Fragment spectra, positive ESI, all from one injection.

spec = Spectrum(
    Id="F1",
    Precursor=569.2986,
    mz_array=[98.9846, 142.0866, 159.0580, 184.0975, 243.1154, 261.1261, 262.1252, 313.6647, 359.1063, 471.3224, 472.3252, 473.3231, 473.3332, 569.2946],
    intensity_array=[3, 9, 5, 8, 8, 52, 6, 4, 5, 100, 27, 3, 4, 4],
    assignment=["", "C7H12NO2+", "", "C9H14NO3+", "", "", "", "", "C11H24N2O7PS+", "C25H47N2O4S+ (loss of H3PO4)", "", "", "", "precursor"]
)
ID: [M+H]+ of C25H49N2O8PS; a weak lead is tetradecanoyl-4'-phosphopantetheine, CCCCCCCCCCCCCC(=O)SCCNC(=O)CCNC(=O)C(O)C(C)(C)COP(=O)(O)O or something close to it. (p = 0.53). RT = 31.2 min Energy setting: 15.
Candidates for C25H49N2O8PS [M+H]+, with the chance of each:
- tetradecanoyl-4'-phosphopantetheine, CCCCCCCCCCCCCC(=O)SCCNC(=O)CCNC(=O)C(O)C(C)(C)COP(=O)(O)O (0.53)
- other (0.47)

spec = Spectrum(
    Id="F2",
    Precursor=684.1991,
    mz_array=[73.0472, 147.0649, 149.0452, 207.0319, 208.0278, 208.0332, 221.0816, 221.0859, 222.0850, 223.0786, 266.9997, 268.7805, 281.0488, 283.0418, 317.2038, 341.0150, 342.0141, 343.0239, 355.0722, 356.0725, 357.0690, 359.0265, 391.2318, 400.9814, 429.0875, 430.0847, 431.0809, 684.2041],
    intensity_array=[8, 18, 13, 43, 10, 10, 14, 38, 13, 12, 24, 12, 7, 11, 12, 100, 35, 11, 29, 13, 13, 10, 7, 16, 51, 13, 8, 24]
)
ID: Reads as siloxane background ion. A better scan would help confirm this. (p = 0.93). RT = 31.4 min Energy setting: 15.

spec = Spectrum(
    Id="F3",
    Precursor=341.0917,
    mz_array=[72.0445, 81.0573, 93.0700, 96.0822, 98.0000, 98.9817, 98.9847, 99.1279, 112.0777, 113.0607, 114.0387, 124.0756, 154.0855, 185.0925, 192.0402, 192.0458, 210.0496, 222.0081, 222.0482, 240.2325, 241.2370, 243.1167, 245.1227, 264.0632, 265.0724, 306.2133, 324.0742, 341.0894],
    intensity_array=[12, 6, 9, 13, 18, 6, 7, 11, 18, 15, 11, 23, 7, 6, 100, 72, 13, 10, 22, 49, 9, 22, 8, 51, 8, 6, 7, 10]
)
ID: Losses from the precursor: H3PO4 to 243.1167. Low-mass fragments fit 96.0822 C6H10N+, 93.0700 C7H9+, 72.0445 C3H6NO+. Formula: undetermined. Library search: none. RT = 31.3 min Energy setting: 15.

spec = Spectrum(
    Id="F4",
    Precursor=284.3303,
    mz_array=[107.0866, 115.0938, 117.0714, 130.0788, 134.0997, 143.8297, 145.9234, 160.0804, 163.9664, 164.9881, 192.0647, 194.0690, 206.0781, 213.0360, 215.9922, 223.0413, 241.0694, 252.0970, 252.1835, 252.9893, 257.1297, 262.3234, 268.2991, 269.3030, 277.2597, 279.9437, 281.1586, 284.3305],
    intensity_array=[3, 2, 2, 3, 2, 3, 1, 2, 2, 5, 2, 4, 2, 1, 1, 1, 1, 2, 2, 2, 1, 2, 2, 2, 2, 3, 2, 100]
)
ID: Formula: undetermined. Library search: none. RT = 31.3 min Energy setting: 15.

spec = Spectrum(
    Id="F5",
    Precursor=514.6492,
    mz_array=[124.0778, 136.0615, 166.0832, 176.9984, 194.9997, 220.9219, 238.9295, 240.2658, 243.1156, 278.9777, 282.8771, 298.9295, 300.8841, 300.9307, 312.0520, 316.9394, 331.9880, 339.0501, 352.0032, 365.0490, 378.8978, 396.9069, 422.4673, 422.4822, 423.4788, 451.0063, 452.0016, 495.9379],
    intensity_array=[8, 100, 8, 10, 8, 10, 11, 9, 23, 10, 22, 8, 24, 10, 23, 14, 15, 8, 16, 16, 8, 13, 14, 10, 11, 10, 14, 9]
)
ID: Reads as multiply charged ion. Another ion of the same compound would help confirm this. (p = 0.90). RT = 31.3 min Energy setting: 15.

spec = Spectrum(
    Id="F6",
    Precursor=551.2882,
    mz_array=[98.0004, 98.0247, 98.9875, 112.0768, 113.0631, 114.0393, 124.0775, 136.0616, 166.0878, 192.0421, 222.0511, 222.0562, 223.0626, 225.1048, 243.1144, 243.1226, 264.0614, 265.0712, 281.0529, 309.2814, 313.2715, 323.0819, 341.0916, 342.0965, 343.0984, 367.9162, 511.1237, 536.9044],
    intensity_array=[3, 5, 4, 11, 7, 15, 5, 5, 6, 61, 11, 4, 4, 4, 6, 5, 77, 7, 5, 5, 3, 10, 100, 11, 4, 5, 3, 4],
    assignment=["", "C4H4NO2+", "", "C6H10NO+", "", "", "", "C4H10NO4+", "C6H16NO2S+", "", "", "", "", "", "", "", "", "", "", "", "", "C11H20N2O5PS+", "C11H22N2O6PS+", "", "", "", "", ""]
)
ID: Tentative composition C25H48N2O7PS+. Another ion of the same compound would help confirm this. (p = 0.73). RT = 31.2 min Energy setting: 15.

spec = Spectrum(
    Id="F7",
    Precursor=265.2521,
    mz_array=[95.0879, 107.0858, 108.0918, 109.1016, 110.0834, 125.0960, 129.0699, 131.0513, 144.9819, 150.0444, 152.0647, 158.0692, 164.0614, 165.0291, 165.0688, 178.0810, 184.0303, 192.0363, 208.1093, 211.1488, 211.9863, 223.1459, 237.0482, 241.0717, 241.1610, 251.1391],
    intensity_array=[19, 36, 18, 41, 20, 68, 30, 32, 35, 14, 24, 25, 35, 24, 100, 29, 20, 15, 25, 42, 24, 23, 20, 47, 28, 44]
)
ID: Low-mass fragments fit 109.1016 C8H13+, 107.0858 C8H11+. Formula: undetermined. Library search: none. RT = 31.3 min Energy setting: 15.

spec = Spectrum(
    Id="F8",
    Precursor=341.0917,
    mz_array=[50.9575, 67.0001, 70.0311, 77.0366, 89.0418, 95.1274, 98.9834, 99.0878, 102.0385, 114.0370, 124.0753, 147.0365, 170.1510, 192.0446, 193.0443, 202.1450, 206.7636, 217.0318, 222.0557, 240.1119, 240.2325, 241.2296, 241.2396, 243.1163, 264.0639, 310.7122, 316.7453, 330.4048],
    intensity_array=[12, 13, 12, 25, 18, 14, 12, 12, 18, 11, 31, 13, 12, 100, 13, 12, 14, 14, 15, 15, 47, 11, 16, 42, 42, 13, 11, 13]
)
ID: Losses from the precursor: H3PO4 to 243.1163. Formula: undetermined. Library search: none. RT = 31.3 min Energy setting: 15.

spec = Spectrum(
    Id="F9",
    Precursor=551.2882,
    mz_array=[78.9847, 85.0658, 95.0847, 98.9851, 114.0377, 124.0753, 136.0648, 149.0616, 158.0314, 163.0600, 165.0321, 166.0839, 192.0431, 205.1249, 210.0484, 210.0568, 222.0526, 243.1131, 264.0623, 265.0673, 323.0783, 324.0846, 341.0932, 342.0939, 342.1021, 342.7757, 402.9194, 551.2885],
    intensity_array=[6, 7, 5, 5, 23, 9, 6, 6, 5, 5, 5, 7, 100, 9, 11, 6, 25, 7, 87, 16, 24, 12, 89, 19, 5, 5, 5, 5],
    assignment=["CH3O2S+", "C5H9O+", "C7H11+", "H4O4P+", "C5H8NS+", "C7H10NO+", "", "C6H13O2S+", "", "", "", "C9H12NO2+", "", "C10H21O2S+", "", "C10H12NO2S+", "", "", "", "", "C11H20N2O5PS+", "", "C11H22N2O6PS+", "", "", "", "", "precursor"]
)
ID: Tentative composition C25H48N2O7PS+. Another ion of the same compound would help confirm this. (p = 0.77). RT = 31.2 min Energy setting: 15.

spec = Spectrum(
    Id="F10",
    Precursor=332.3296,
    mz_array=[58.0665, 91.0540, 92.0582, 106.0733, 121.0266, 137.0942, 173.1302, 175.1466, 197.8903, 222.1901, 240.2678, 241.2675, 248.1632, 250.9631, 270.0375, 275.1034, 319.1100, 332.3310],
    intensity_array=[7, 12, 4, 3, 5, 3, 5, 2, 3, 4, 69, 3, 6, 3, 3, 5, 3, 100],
    assignment=["C3H8N+", "C7H7+", "", "", "", "", "C13H17+", "", "", "", "C16H34N+ (loss of C7H8)", "", "", "", "", "", "", "precursor"]
)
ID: [M]+ of C23H42N; a weak lead is Benzyl-dimethyl-tetradecylammonium, CCCCCCCCCCCCCC[N+](C)(C)Cc1ccccc1 or something close to it. A better scan would help confirm this. (p = 0.52). RT = 31.3 min Energy setting: 15.
Candidates, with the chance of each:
- Benzyl-dimethyl-tetradecylammonium, CCCCCCCCCCCCCC[N+](C)(C)Cc1ccccc1 as [M]+ (0.52)
- Piptamine(antibiotic), CCCCCCCCCCCCCCCN(C)Cc1ccccc1 as [M+H]+ (0.10)
- N-benzylhexadecan-1-amine, CCCCCCCCCCCCCCCCNCc1ccccc1 as [M+H]+ (0.03)
- other (0.35)

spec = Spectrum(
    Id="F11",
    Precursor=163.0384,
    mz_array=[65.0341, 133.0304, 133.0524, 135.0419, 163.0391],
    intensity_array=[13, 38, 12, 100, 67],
    assignment=["", "", "", "C8H7O2+ (loss of CO)", "precursor"]
)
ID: Tentative composition C9H7O3+. (p = 0.83). RT = 31.3 min Energy setting: 15.
Candidates, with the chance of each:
- 6-hydroxy-1-benzofuran-3-carbaldehyde, O=Cc1coc2cc(O)ccc12 as [M+H]+ (0.05)
- 3-hydroxy-4-methoxy-3H-2-benzofuran-1-one, COc1cccc2c1C(O)OC2=O as [M+H-H2O]+ (0.05)
- 1,2-benzodioxine-6-carbaldehyde, O=Cc1ccc2c(c1)C=COO2 as [M+H]+ (0.03)
- other (0.87)

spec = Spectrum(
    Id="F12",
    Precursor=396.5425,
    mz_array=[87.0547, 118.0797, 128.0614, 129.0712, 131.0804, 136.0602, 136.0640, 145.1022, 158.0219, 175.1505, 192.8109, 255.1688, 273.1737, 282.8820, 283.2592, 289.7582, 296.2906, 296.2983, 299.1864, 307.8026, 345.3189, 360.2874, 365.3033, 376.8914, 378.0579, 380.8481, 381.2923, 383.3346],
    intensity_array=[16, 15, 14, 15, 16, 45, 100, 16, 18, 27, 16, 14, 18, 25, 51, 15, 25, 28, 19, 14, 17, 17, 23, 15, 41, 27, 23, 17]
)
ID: Low-mass fragments fit 87.0547 C3H7N2O+. Formula: undetermined. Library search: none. RT = 31.2 min Energy setting: 15.

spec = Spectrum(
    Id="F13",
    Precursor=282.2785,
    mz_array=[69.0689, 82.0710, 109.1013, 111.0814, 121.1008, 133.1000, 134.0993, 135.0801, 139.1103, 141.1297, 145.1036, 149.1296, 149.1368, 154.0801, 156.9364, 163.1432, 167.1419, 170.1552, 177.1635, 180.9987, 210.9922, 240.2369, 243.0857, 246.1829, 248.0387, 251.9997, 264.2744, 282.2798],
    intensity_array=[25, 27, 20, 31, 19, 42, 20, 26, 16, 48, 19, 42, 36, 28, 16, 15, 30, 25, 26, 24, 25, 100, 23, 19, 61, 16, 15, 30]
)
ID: Tentative composition C18H36NO+. Some main peaks are unassigned, so the spectrum may be mixed. RT = 31.3 min Energy setting: 15.

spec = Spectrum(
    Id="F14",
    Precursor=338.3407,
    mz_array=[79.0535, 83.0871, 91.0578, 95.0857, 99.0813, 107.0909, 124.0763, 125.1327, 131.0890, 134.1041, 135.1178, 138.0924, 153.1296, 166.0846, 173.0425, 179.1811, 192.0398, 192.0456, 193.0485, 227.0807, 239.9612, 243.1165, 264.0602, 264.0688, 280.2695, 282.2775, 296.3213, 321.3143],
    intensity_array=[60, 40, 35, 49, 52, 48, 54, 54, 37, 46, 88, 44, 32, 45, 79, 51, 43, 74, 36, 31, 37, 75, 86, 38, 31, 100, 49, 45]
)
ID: Tentative composition C22H44NO+. Some main peaks are unassigned, so the spectrum may be mixed. RT = 31.3 min Energy setting: 15.

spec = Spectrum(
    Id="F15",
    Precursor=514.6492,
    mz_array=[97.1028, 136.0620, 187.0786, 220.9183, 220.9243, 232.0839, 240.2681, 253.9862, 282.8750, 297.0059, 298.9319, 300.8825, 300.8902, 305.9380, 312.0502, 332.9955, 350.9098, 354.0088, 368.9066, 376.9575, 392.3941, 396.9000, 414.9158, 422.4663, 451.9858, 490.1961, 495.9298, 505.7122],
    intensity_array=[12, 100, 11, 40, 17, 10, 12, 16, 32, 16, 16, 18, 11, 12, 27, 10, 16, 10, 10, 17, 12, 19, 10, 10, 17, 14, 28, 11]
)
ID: Reads as multiply charged ion. Another ion of the same compound would help confirm this. (p = 0.90). RT = 31.2 min Energy setting: 15.

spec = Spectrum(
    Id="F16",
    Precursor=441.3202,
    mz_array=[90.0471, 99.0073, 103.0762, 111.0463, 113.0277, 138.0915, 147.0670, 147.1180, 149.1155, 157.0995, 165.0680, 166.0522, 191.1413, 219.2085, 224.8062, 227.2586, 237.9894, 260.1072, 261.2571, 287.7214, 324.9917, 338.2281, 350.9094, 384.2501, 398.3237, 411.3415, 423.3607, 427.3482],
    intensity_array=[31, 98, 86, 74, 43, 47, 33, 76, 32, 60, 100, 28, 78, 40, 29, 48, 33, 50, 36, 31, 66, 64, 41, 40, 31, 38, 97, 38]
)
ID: Tentative composition C25H45O6+. Another ion of the same compound would help confirm this. RT = 31.3 min Energy setting: 15.

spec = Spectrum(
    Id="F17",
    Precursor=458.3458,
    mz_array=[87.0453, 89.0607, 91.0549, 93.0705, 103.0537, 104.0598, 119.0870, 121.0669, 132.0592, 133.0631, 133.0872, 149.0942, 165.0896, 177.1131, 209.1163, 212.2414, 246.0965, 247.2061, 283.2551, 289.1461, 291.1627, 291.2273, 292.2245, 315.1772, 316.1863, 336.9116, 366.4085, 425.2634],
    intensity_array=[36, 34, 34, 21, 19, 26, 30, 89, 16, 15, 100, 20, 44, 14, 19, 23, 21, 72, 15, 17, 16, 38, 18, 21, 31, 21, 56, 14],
    assignment=["C4H7O2+", "", "C7H7+", "C7H9+", "C8H7+", "", "", "", "", "C9H9O+", "", "C10H13O+", "C10H13O2+", "", "C12H17O3+", "", "C10H16NO6+", "C17H27O+", "", "", "", "", "", "C16H27O6+", "", "", "", ""]
)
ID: Tentative composition C25H48NO6+. (p = 0.74). RT = 31.2 min Energy setting: 15.

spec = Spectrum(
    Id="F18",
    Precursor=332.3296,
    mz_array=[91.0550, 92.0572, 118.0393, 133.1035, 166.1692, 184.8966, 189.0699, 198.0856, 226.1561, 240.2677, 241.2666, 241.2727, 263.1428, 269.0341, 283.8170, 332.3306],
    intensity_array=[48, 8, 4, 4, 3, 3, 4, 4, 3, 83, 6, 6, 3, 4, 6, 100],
    assignment=["C7H7+", "", "", "", "", "", "", "", "", "C16H34N+ (loss of C7H8)", "", "", "", "", "", "precursor"]
)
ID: [M]+ of C23H42N; a weak lead is Benzyl-dimethyl-tetradecylammonium, CCCCCCCCCCCCCC[N+](C)(C)Cc1ccccc1 or something close to it. A better scan would help confirm this. (p = 0.58). RT = 31.3 min Energy setting: 15.
Candidates, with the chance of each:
- Benzyl-dimethyl-tetradecylammonium, CCCCCCCCCCCCCC[N+](C)(C)Cc1ccccc1 as [M]+ (0.58)
- benzyl-ethyl-methyl-tridecylazanium, CCCCCCCCCCCCC[N+](C)(CC)Cc1ccccc1 as [M]+ (0.08)
- Piptamine(antibiotic), CCCCCCCCCCCCCCCN(C)Cc1ccccc1 as [M+H]+ (0.03)
- other (0.31)

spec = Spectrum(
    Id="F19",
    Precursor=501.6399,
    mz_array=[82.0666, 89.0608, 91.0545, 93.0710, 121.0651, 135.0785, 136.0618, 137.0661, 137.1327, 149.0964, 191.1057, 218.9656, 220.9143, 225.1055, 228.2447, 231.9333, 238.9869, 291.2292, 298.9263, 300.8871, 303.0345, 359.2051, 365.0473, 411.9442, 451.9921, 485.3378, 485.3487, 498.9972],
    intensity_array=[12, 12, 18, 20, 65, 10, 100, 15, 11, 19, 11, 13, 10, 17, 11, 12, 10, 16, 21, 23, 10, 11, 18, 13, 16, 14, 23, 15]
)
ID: Low-mass fragments fit 137.1327 C10H17+, 93.0710 C7H9+, 89.0608 C4H9O2+, 82.0666 C5H8N+. Formula: undetermined. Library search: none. RT = 31.3 min Energy setting: 15.

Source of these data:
Mass spectrometer: Waters SYNAPT G2-S
